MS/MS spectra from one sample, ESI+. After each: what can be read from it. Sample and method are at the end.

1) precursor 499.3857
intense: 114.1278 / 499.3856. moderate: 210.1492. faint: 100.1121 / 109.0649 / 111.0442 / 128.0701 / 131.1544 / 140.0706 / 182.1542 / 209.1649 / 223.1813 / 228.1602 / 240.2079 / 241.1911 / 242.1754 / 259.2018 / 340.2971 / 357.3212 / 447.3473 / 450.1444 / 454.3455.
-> Candidate ion formulas, none certain: C26H51N4O5+ 0.77. The first would be C26H50N4O5 as [M+H]+. Assuming C26H51N4O5+: fragments: 357.3212 C19H41N4O2+, 259.2018 C13H27N2O3+, 242.1754 C13H24NO3+, 241.1911 C13H25N2O2+, 240.2079 C13H26N3O+, 228.1602 C12H22NO3+, 223.1813 C13H23N2O+, 210.1492 C12H20NO2+, 209.1649 C12H21N2O+, 182.1542 C11H20NO+, 131.1544 C7H19N2+, 128.0701 C6H10NO2+, 114.1278 C7H16N+, 111.0442 C6H7O2+, 100.1121 C6H14N+. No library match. RT = 4.7 min

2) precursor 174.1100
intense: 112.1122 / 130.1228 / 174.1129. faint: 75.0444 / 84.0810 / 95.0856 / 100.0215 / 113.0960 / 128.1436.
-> Ion C8H16NO3+, likely [M+H]+ of C8H15NO3; structure open. (p = 0.89). RT = 4.7 min.
Peaks: 174.1129 = C8H16NO3+ precursor; 130.1228 = C7H16NO+ (CO2 lost); 112.1122 = C7H14N+ (CH2O3 lost); 95.0856 = C7H11+ (CH5NO3 lost); 84.0810 = C5H10N+ (C3H6O3 lost)

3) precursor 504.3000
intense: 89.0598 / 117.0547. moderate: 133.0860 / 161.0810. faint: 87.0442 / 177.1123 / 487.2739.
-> [M+NH4]+ of C21H42O12, probably COC(=O)COCCOCCOCCOCCOCCOCCOCCOCCOCCO. (p = 0.79). RT = 4.7 min.
Peaks: 177.1123 = C8H17O4+ (*CCOCCOCCOCCO); 161.0810 = C7H13O4+; 133.0860 = C6H13O3+ (*CCOCCOCCO); 117.0547 = C5H9O3+; 89.0598 = C4H9O2+ (*CCOCCO); 87.0442 = C4H7O2+
Chance of each structure for C21H42O12 [M+NH4]+: COC(=O)COCCOCCOCCOCCOCCOCCOCCOCCOCCO, p=0.79; none of these, p=0.21

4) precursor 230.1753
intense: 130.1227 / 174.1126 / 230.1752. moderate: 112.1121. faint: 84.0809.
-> [M+H]+ of C12H23NO3, probably Icaridin, CCC(C)OC(=O)N1CCCCC1CCO. (p = 0.81). RT = 4.7 min.
Peaks: 230.1752 = C12H24NO3+ precursor; 174.1126 = C8H16NO3+ (*OC(=O)N1CCCCC1CCO); 130.1227 = C7H16NO+ (*N1CCCCC1CCO); 112.1121 = C7H14N+ (C5H10O3 lost)
Chance of each structure for C12H23NO3 [M+H]+: Icaridin, CCC(C)OC(=O)N1CCCCC1CCO, p=0.81; none of these, p=0.19

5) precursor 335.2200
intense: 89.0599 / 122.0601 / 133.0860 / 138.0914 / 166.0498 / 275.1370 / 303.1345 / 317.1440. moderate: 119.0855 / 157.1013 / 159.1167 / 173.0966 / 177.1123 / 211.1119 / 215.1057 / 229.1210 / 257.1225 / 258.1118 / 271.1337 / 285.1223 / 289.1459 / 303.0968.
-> Tentative composition C20H31O4+. A better scan would help confirm this. RT = 4.8 min

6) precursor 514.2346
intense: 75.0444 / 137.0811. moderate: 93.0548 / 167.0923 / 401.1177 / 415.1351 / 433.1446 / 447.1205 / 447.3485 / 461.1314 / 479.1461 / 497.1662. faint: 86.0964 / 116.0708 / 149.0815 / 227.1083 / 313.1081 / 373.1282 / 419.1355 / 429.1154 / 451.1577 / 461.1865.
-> Tentative composition C17H40NO16+. (p = 0.67). RT = 4.8 min.
Peaks: 461.1865 = C17H33O14+ (2 H2O + NH3 lost); 167.0923 = C6H15O5+; 149.0815 = C6H13O4+; 137.0811 = C5H13O4+; 93.0548 = C3H9O3+; 75.0444 = C3H7O2+

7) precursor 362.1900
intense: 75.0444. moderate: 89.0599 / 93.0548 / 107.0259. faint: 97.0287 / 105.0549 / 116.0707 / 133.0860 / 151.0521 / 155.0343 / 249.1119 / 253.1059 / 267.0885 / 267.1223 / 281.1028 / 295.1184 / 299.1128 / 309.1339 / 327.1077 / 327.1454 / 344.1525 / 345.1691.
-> Low-mass fragments fit 133.0860 C6H13O3+, 116.0707 C5H10NO2+, 93.0548 C3H9O3+, 89.0599 C4H9O2+, 75.0444 C3H7O2+. No confident formula. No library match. RT = 4.8 min

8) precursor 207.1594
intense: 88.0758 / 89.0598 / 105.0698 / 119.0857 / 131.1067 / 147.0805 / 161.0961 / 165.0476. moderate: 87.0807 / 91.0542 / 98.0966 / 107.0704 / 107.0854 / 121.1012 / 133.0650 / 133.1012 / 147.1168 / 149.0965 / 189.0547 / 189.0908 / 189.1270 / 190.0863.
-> Ion C10H23O4+, likely [M+H]+ of C10H22O4; structure open. RT = 4.8 min

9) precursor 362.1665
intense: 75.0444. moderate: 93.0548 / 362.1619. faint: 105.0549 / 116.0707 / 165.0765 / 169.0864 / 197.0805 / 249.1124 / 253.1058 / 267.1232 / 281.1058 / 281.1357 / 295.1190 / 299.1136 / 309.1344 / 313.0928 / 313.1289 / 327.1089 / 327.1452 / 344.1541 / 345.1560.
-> Ion C12H28NO11+, likely [M+NH4]+ of C12H24O11; structure open. (p = 0.74). RT = 4.8 min.
Peaks: 362.1619 = C12H28NO11+ precursor; 344.1541 = C12H26NO10+ (H2O lost); 169.0864 = C9H13O3+ (C3H15NO8 lost); 105.0549 = C4H9O3+; 93.0548 = C3H9O3+; 75.0444 = C3H7O2+

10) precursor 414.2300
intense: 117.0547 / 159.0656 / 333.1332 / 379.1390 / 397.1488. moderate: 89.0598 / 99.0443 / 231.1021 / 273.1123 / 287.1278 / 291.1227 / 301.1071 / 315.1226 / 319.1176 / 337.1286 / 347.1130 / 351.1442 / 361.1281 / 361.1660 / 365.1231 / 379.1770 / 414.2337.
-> Low-mass fragments fit 117.0547 C5H9O3+, 99.0443 C5H7O2+, 89.0598 C4H9O2+. No confident formula. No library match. RT = 4.8 min

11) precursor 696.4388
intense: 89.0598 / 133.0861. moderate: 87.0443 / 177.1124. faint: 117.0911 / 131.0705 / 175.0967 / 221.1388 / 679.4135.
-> [M+NH4]+ of C30H62O16, probably HO-PEG15-OH, OCCOCCOCCOCCOCCOCCOCCOCCOCCOCCOCCOCCOCCOCCOCCO. Likely class: Organooxygen compounds. (p = 0.89). RT = 4.9 min.
Peaks: 177.1124 = C8H17O4+ (*CCOCCOCCOCCO); 133.0861 = C6H13O3+ (*CCOCCOCCO); 131.0705 = C6H11O3+; 89.0598 = C4H9O2+ (*CCOCCO); 87.0443 = C4H7O2+
Chance of each structure for C30H62O16 [M+NH4]+: HO-PEG15-OH, OCCOCCOCCOCCOCCOCCOCCOCCOCCOCCOCCOCCOCCOCCOCCO, p=0.89; none of these, p=0.11

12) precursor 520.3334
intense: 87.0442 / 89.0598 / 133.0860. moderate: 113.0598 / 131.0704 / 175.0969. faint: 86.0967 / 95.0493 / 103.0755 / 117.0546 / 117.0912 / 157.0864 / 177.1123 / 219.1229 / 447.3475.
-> [M+NH4]+ of C22H46O12, probably undecaethylene glycol, OCCOCCOCCOCCOCCOCCOCCOCCOCCOCCOCCO. (p = 0.71). RT = 4.9 min.
Peaks: 219.1229 = C10H19O5+; 177.1123 = C8H17O4+ (*CCOCCOCCOCCO); 175.0969 = C8H15O4+; 133.0860 = C6H13O3+ (*CCOCCOCCO); 131.0704 = C6H11O3+; 113.0598 = C6H9O2+; 103.0755 = C5H11O2+; 95.0493 = C6H7O+; 89.0598 = C4H9O2+ (*CCOCCO); 87.0442 = C4H7O2+
Chance of each structure for C22H46O12 [M+NH4]+: undecaethylene glycol, OCCOCCOCCOCCOCCOCCOCCOCCOCCOCCOCCO, p=0.71; none of these, p=0.29

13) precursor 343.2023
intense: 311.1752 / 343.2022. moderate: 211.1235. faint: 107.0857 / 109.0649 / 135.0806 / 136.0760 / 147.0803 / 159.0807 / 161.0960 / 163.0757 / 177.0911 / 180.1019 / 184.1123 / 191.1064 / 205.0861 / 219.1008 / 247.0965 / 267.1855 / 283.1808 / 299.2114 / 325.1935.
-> Reads as calcium adduct ion (CaC14H31N4O3+). (p = 0.54). RT = 4.9 min

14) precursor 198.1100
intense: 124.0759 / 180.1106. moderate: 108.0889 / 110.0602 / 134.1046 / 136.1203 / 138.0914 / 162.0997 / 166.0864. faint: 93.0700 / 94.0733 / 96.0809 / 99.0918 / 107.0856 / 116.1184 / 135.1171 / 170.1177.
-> Low-mass fragments fit 124.0759 C7H10NO+. No confident formula. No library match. RT = 4.9 min

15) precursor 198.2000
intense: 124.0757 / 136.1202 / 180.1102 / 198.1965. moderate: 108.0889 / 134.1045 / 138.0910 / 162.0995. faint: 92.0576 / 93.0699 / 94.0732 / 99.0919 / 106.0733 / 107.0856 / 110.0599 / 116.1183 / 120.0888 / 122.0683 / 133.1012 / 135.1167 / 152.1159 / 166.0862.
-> No confident formula. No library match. RT = 4.9 min

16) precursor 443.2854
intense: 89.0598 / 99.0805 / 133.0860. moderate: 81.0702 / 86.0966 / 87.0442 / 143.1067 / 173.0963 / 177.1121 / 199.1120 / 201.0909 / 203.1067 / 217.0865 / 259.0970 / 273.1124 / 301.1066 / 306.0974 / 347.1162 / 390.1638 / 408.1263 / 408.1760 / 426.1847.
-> Low-mass fragments fit 143.1067 C8H15O2+, 133.0860 C6H13O3+, 99.0805 C6H11O+, 89.0598 C4H9O2+, 87.0442 C4H7O2+, 86.0966 C5H12N+, 81.0702 C6H9+. Often a marker: 133.0860 (polyethylene glycol unit), 89.0598 (polyethylene glycol unit), 86.0966 (leucine or isoleucine immonium); isomers are possible. No confident formula. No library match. RT = 4.9 min

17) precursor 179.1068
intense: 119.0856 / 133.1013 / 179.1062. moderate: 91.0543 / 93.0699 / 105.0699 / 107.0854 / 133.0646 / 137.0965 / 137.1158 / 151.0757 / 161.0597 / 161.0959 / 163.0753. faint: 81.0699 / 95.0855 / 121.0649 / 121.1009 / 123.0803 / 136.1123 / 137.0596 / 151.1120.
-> Ion C11H15O2+, likely [M+H]+ of C11H14O2; structure open. (p = 0.75). RT = 5.0 min.
Peaks: 179.1062 = C11H15O2+ precursor; 163.0753 = C10H11O2+ (CH4 lost); 161.0959 = C11H13O+ (H2O lost); 151.1120 = C10H15O+ (CO lost); 151.0757 = C9H11O2+ (C2H4 lost); 137.0965 = C9H13O+ (C2H2O lost); 137.0596 = C8H9O2+ (C3H6 lost); 133.1013 = C10H13+ (CH2O2 lost); 133.0646 = C9H9O+ (C2H6O lost); 123.0803 = C8H11O+ (C3H4O lost); 121.1009 = C9H13+ (C2H2O2 lost); 121.0649 = C8H9O+ (C3H6O lost); 119.0856 = C9H11+ (C2H4O2 lost); 107.0854 = C8H11+ (C3H4O2 lost); 105.0699 = C8H9+ (C3H6O2 lost); 95.0855 = C7H11+ (C4H4O2 lost); 93.0699 = C7H9+ (C4H6O2 lost); 91.0543 = C7H7+ (C4H8O2 lost); 81.0699 = C6H9+ (C5H6O2 lost)
Chance of each structure: Loliolide, CC1(C)CC(O)CC2(C)OC(=O)C=C12 as [M+H-H2O]+, p=0.19; 4a,7-dimethyl-6,8a-dihydro-5H-chromen-2-one, CC1=CC2OC(=O)C=CC2(C)CC1 as [M+H]+, p=0.04; none of these, p=0.77

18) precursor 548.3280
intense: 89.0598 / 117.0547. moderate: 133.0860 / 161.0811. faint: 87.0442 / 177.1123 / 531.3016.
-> [M+NH4]+ of C23H46O13, probably COC(=O)COCCOCCOCCOCCOCCOCCOCCOCCOCCOCCO. (p = 0.73). RT = 5.0 min.
Peaks: 177.1123 = C8H17O4+ (*CCOCCOCCOCCO); 161.0811 = C7H13O4+; 133.0860 = C6H13O3+ (*CCOCCOCCO); 117.0547 = C5H9O3+; 89.0598 = C4H9O2+ (*CCOCCO); 87.0442 = C4H7O2+
Chance of each structure for C23H46O13 [M+NH4]+: COC(=O)COCCOCCOCCOCCOCCOCCOCCOCCOCCOCCO, p=0.73; O=C(O)CCOCCOCCOCCOCCOCCOCCOCCOCCOCCOCCO, p=0.04; none of these, p=0.23

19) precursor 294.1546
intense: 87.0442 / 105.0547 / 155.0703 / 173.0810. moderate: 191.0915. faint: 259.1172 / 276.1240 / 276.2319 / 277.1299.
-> [M+NH4]+ of C12H20O7; best candidate, uncertain: 3R-[3R-(3R-Hydroxybutyryloxy)-butyryloxy)buteric acid, CC(O)CC(=O)OC(C)CC(=O)OC(C)CC(=O)O. (p = 0.70). RT = 5.0 min.
Peaks: 259.1172 = C12H19O6+ (H2O + NH3 lost); 191.0915 = C8H15O5+ (C4H9NO2 lost); 173.0810 = C8H13O4+ (C4H11NO3 lost); 155.0703 = C8H11O3+ (C4H13NO4 lost); 105.0547 = C4H9O3+ (C8H15NO4 lost); 87.0442 = C4H7O2+
Chance of each structure for C12H20O7 [M+NH4]+: 3R-[3R-(3R-Hydroxybutyryloxy)-butyryloxy)buteric acid, CC(O)CC(=O)OC(C)CC(=O)OC(C)CC(=O)O, p=0.70; none of these, p=0.30

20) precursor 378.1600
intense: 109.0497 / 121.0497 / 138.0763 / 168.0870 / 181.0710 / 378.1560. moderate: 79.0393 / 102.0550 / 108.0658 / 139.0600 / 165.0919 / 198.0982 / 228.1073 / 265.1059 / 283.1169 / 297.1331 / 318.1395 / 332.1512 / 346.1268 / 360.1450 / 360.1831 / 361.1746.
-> Mass differences fit C2H4O2 to 318.1395. Low-mass fragments fit 121.0497 C4H9O4+, 109.0497 C3H9O4+, 108.0658 C3H10NO3+, 102.0550 C4H8NO2+, 79.0393 C2H7O3+. No confident formula. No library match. RT = 5.0 min

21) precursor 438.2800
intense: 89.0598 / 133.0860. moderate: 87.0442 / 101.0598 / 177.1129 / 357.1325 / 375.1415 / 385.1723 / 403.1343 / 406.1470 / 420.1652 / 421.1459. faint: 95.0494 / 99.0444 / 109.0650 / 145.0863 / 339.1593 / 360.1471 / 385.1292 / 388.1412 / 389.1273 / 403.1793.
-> Low-mass fragments fit 145.0863 C7H13O3+, 133.0860 C6H13O3+, 109.0650 C7H9O+, 101.0598 C5H9O2+, 99.0444 C5H7O2+, 95.0494 C6H7O+, 89.0598 C4H9O2+, 87.0442 C4H7O2+. Often a marker: 133.0860 (polyethylene glycol unit), 89.0598 (polyethylene glycol unit); isomers are possible. No confident formula. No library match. RT = 5.0 min

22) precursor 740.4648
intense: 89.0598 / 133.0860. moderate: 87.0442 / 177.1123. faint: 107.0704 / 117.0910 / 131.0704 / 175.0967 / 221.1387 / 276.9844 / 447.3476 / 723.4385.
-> [M+NH4]+ of C32H66O17, probably HO-PEG16-OH, OCCOCCOCCOCCOCCOCCOCCOCCOCCOCCOCCOCCOCCOCCOCCOCCO. Likely class: Organooxygen compounds. (p = 0.84). RT = 5.0 min.
Peaks: 177.1123 = C8H17O4+ (*CCOCCOCCOCCO); 133.0860 = C6H13O3+ (*CCOCCOCCO); 131.0704 = C6H11O3+; 89.0598 = C4H9O2+ (*CCOCCO); 87.0442 = C4H7O2+
Chance of each structure for C32H66O17 [M+NH4]+: HO-PEG16-OH, OCCOCCOCCOCCOCCOCCOCCOCCOCCOCCOCCOCCOCCOCCOCCOCCO, p=0.84; none of these, p=0.16

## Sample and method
Source given for the study: environmental samples
Instrument: Q Exactive
This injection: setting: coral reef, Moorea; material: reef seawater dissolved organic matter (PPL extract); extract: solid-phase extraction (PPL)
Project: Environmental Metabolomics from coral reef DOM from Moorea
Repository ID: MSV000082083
